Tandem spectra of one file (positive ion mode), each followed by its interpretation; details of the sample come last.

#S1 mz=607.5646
- High [> 33 %]: 267.2667 [C18H35O+]
- Mid [8–33 %]: 249.2908 551.3475
- Low [≤ 8 %]: 151.1545 193.1849 323.3068 325.3127 495.3136 589.5632
Interpretation: Ion formula probably C39H75O4+. Confidence 0.88. Retention time: 25.1 min.

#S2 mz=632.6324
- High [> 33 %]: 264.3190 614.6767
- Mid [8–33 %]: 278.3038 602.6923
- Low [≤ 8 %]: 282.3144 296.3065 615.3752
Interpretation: Ion formula C42H82NO2+; adduct and structure open. This scan alone may not settle the call. Much of the strong signal is not assigned to this ion. Retention time: 25.2 min.

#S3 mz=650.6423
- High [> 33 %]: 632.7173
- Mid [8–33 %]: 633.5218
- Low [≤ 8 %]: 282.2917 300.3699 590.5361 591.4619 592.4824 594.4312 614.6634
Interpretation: Ion formula C42H84NO3+; adduct and structure open. This scan alone may not settle the call. Retention time: 25.2 min.

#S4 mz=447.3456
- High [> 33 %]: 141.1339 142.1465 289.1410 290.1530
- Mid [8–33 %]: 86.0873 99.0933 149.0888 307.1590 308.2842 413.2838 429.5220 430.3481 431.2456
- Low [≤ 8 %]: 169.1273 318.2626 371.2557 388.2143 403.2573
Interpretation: Ion formula probably C28H47O4+. This scan alone may not settle the call. Much of the strong signal is not assigned to this ion. Retention time: 25.3 min.

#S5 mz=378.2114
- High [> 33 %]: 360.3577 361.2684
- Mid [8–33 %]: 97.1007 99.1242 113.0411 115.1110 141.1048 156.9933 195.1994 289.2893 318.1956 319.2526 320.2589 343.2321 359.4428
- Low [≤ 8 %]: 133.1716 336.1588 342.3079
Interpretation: Ion formula probably C17H32NO8+. This scan alone may not settle the call. Retention time: 25.3 min.

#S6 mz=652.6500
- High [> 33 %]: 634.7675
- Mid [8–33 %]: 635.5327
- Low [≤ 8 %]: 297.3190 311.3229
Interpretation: Ion formula probably C42H84NO3+. The selected precursor is its M+2 isotope peak. Retention time: 25.4 min.

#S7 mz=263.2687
- High [> 33 %]: 132.1381 [C7H18NO+]
- Low [≤ 8 %]: 104.9920
Interpretation: Ion formula probably C14H35N2O2+. Confidence 0.74. Retention time: 25.4 min.

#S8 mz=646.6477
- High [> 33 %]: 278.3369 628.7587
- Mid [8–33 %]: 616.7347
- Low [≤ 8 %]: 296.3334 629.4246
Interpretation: Ion formula probably C43H84NO2+. This scan alone may not settle the call. Much of the strong signal is not assigned to this ion. Retention time: 25.6 min.

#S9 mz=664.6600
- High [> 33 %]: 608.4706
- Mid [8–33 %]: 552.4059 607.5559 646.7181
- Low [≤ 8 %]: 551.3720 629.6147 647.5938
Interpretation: Ion formula probably C43H86NO3+. This scan alone may not settle the call. Much of the strong signal is not assigned to this ion. Retention time: 25.6 min.

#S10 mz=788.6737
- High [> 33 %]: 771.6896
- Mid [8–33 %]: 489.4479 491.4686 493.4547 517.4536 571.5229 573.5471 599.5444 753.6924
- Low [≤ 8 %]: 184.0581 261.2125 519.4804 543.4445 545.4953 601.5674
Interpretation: Ion formula probably C49H90NO6+. This scan alone may not settle the call. Much of the strong signal is not assigned to this ion. Retention time: 25.7 min.

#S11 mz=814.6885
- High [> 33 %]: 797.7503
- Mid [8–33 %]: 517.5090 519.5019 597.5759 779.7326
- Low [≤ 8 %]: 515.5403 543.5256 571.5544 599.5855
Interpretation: Ion formula probably C51H92NO6+. This scan alone may not settle the call. Much of the strong signal is not assigned to this ion. Retention time: 25.7 min.

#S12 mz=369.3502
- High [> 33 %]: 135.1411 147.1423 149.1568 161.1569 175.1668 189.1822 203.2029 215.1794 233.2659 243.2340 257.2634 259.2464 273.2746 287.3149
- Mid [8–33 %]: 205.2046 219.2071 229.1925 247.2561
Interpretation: Ion formula C27H45+; adduct and structure open. This scan alone may not settle the call. Much of the strong signal is not assigned to this ion. Retention time: 25.9 min.

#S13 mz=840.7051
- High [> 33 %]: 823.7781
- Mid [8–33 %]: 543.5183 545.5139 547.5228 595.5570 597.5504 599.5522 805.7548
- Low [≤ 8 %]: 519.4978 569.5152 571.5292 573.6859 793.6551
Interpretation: Ion formula probably C53H94NO6+. Retention time: 25.9 min.

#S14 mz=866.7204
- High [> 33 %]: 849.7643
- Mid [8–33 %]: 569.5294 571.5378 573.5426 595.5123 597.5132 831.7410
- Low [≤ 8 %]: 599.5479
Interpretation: Ion formula probably C55H96NO6+. This scan alone may not settle the call. Much of the strong signal is not assigned to this ion. Retention time: 26.0 min.

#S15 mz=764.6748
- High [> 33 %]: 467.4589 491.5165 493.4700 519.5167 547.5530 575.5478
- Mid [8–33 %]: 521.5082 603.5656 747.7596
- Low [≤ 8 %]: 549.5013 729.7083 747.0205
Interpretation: Ion formula C47H90NO6+; adduct and structure open. This scan alone may not settle the call. Retention time: 26.1 min.

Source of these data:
Source: Homo sapiens
Acquired on: LTQ Velos ETD
Study design: Plasma lipidomics (LC-MS/MS) and metabolomics of patients with undiagnosed diseases and their family members, compared with a reference population of healthy individuals. Runs include blanks and NIST plasma and pooled QC samples across batches.
Preparation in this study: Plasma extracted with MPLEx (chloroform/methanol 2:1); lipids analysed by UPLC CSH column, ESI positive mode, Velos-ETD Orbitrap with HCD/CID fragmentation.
Method: LC-MS/MS lipidomics, positive mode
Material: blood plasma
Data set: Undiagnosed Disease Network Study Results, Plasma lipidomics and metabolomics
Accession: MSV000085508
